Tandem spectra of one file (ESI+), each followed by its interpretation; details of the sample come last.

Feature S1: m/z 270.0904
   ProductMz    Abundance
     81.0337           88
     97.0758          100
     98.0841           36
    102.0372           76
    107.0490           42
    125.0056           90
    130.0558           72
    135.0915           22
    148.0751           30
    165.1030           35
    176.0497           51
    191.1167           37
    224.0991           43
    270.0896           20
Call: Low-mass fragments fit 135.0915 C8H11N2+, 107.0490 C7H7O+, 97.0758 C5H9N2+, 81.0337 C5H5O+. It comes off at 6.0 min.

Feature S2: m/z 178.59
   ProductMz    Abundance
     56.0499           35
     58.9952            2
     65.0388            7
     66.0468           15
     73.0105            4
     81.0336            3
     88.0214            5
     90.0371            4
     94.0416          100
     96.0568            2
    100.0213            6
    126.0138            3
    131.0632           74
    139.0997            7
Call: Not annotated. It comes off at 6.1 min.

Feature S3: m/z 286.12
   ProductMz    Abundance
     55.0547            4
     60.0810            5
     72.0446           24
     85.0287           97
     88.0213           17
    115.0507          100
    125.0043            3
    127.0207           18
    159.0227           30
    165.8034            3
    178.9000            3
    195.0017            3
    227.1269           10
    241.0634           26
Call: Low-mass fragments fit 115.0507 C4H7N2O2+, 85.0287 C4H5O2+, 72.0446 C3H6NO+. It comes off at 6.1 min.

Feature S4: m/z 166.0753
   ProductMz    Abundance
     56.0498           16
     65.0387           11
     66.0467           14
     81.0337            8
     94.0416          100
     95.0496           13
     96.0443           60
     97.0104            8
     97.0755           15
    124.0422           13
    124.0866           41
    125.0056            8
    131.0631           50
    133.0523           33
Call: Low-mass fragments fit 96.0443 C5H6NO+, 95.0496 C6H7O+, 56.0498 C3H6N+. It comes off at 6.1 min.

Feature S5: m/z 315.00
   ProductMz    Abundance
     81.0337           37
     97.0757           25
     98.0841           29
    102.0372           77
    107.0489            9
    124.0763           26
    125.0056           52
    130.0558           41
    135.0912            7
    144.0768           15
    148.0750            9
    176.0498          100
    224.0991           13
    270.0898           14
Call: Low-mass fragments fit 107.0489 C7H7O+, 97.0757 C5H9N2+, 81.0337 C5H5O+. It comes off at 6.1 min.

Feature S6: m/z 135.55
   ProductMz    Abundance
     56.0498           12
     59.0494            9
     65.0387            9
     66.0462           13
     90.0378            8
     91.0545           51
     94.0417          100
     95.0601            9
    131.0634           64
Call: Unassigned. It comes off at 6.1 min.

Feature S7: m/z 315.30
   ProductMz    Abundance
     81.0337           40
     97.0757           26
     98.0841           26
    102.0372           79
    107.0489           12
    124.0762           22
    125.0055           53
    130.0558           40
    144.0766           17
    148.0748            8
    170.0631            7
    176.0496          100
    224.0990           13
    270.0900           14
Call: Low-mass fragments fit 107.0489 C7H7O+, 97.0757 C5H9N2+, 81.0337 C5H5O+. It comes off at 6.1 min.

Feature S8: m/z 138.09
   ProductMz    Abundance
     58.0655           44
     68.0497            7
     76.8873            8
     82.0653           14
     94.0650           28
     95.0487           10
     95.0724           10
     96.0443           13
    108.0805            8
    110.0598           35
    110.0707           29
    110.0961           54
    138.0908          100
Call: Low-mass fragments fit 110.0961 C7H12N+, 110.0598 C6H8NO+, 108.0805 C7H10N+, 96.0443 C5H6NO+, 95.0487 C6H7O+, 94.0650 C6H8N+, 82.0653 C5H8N+, 68.0497 C4H6N+, 58.0655 C3H8N+. It comes off at 6.2 min.

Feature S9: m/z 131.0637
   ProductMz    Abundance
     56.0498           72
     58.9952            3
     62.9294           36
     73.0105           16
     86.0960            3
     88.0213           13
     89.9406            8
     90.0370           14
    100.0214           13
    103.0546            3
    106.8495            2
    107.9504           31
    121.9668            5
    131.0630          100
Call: Low-mass fragments fit 56.0498 C3H6N+. It comes off at 6.3 min.

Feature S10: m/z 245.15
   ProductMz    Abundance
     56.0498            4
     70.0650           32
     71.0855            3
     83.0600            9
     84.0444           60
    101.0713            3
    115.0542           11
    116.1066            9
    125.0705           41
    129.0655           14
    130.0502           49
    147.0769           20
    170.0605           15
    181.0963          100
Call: Low-mass fragments fit 147.0769 C5H11N2O3+, 130.0502 C5H8NO3+, 129.0655 C5H9N2O2+, 125.0705 C6H9N2O+, 116.1066 C6H14NO+, 84.0444 C4H6NO+, 83.0600 C4H7N2+, 70.0650 C4H8N+. It comes off at 6.3 min.

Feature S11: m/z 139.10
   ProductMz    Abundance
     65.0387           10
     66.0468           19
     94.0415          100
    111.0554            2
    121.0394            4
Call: Low-mass fragments fit 65.0387 C5H5+. It comes off at 6.4 min.

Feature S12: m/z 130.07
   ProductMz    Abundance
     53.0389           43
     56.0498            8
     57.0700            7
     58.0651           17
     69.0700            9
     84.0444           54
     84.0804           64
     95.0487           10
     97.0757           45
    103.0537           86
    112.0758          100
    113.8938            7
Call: Low-mass fragments fit 84.0804 C5H10N+, 69.0700 C5H9+, 58.0651 C3H8N+, 57.0700 C4H9+, 56.0498 C3H6N+, 53.0389 C4H5+. It comes off at 6.4 min.

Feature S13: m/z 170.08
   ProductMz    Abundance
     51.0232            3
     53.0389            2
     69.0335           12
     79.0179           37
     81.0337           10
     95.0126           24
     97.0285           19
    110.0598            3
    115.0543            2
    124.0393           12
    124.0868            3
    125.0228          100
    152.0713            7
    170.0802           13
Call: Low-mass fragments fit 124.0393 C6H6NO2+, 97.0285 C5H5O2+, 95.0126 C5H3O2+, 81.0337 C5H5O+, 79.0179 C5H3O+, 69.0335 C4H5O+. It comes off at 6.4 min.

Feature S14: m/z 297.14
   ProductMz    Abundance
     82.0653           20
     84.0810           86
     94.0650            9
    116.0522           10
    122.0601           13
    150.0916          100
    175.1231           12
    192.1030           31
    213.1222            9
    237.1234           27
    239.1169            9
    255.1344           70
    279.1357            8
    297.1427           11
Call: Low-mass fragments fit 150.0916 C9H12NO+, 122.0601 C7H8NO+, 94.0650 C6H8N+, 84.0810 C5H10N+, 82.0653 C5H8N+. It comes off at 6.4 min.

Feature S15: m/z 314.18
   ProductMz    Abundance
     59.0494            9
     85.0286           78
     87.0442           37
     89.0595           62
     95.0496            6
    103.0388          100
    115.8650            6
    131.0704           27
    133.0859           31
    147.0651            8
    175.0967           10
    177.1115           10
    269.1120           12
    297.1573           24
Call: Low-mass fragments fit 133.0859 C6H13O3+, 131.0704 C6H11O3+, 103.0388 C4H7O3+, 95.0496 C6H7O+, 89.0595 C4H9O2+, 87.0442 C4H7O2+, 85.0286 C4H5O2+, 59.0494 C3H7O+. It comes off at 6.5 min.

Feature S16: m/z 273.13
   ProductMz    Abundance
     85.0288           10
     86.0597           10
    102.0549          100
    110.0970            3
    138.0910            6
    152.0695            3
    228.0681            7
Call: Low-mass fragments fit 138.0910 C8H12NO+, 86.0597 C4H8NO+. It comes off at 6.5 min.

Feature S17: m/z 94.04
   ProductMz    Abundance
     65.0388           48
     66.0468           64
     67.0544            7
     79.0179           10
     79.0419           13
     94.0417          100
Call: Low-mass fragments fit 79.0179 C5H3O+, 65.0388 C5H5+. It comes off at 6.6 min.

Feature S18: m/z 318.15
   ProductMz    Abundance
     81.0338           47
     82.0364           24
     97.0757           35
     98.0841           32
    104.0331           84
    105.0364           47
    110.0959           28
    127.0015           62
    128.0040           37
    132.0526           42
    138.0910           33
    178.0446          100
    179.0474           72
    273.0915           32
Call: Low-mass fragments fit 138.0910 C8H12NO+, 97.0757 C5H9N2+, 81.0338 C5H5O+. It comes off at 6.7 min.

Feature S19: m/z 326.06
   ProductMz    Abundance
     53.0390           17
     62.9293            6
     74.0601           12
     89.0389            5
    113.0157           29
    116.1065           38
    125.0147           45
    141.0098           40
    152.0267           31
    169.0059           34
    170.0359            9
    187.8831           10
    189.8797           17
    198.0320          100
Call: Low-mass fragments fit 116.1065 C6H14NO+, 74.0601 C3H8NO+, 53.0390 C4H5+. It comes off at 6.8 min.

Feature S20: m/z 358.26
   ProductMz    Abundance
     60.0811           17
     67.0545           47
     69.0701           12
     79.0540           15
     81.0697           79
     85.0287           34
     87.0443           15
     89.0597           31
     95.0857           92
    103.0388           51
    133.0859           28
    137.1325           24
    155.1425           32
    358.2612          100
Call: Low-mass fragments fit 137.1325 C10H17+, 133.0859 C6H13O3+, 103.0388 C4H7O3+, 95.0857 C7H11+, 89.0597 C4H9O2+, 87.0443 C4H7O2+, 85.0287 C4H5O2+, 81.0697 C6H9+, 79.0540 C6H7+, 69.0701 C5H9+, 67.0545 C5H7+, 60.0811 C3H10N+. It comes off at 7.0 min.

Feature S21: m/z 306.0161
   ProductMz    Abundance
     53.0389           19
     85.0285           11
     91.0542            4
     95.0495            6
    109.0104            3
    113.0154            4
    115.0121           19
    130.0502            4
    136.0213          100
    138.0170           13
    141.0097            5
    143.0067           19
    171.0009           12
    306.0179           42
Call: Low-mass fragments fit 95.0495 C6H7O+, 85.0285 C4H5O2+, 53.0389 C4H5+. It comes off at 7.1 min.

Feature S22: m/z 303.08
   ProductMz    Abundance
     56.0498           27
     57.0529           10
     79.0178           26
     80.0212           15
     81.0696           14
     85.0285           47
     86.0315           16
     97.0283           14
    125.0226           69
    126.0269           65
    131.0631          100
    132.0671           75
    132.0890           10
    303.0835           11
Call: Low-mass fragments fit 97.0283 C5H5O2+, 85.0285 C4H5O2+, 81.0696 C6H9+, 79.0178 C5H3O+, 56.0498 C3H6N+. It comes off at 7.1 min.

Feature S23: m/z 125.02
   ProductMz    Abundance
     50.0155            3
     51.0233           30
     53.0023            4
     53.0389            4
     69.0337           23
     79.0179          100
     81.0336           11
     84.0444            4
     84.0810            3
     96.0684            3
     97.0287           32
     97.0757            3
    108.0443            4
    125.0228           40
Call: Low-mass fragments fit 69.0337 C4H5O+. It comes off at 7.1 min.

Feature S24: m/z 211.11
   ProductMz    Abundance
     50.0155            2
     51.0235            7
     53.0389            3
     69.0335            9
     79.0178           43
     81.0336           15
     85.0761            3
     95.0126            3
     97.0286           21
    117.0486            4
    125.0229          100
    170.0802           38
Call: Low-mass fragments fit 81.0336 C5H5O+, 79.0178 C5H3O+, 69.0335 C4H5O+. It comes off at 7.1 min.

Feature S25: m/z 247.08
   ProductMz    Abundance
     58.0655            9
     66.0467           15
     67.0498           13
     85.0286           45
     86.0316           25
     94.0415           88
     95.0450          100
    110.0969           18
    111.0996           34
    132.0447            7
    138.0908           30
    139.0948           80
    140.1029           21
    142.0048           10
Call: Low-mass fragments fit 85.0286 C4H5O2+, 58.0655 C3H8N+. It comes off at 7.1 min.

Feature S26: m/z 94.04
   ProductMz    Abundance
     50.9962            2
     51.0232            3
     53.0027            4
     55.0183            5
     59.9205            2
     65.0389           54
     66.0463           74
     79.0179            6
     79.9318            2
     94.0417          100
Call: Low-mass fragments fit 79.0179 C5H3O+, 65.0389 C5H5+, 55.0183 C3H3O+. It comes off at 7.2 min.

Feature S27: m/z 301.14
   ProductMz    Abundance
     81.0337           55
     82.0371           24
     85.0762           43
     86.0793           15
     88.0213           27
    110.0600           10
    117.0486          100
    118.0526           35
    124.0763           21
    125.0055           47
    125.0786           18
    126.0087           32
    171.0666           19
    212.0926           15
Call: Low-mass fragments fit 171.0666 C9H7N4+, 110.0600 C6H8NO+, 85.0762 C4H9N2+, 81.0337 C5H5O+. It comes off at 7.2 min.

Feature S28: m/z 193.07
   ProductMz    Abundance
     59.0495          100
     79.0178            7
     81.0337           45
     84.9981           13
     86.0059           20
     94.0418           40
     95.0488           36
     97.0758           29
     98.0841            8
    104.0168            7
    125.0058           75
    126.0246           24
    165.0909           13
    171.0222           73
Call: Low-mass fragments fit 97.0758 C5H9N2+, 81.0337 C5H5O+, 79.0178 C5H3O+, 59.0495 C3H7O+. It comes off at 7.2 min.

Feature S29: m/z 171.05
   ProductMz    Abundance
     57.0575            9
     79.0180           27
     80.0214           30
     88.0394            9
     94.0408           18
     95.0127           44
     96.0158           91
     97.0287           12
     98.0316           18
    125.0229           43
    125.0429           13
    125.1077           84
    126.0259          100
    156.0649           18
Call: Low-mass fragments fit 88.0394 C3H6NO2+. It comes off at 7.3 min.

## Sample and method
Species: Homo sapiens
Acquired on: Q Exactive
Study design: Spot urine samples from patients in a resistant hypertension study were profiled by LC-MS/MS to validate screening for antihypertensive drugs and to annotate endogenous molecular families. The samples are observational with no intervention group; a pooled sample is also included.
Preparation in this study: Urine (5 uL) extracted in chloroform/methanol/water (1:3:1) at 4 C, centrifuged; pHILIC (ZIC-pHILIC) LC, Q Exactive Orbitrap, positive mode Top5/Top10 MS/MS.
This injection: extract: chloroform/methanol/water (1:3:1); clinical group: resistant hypertension patients; method: pHILIC, Q Exactive, positive mode MS/MS; smoking: NonSmoker; material: urine
Title: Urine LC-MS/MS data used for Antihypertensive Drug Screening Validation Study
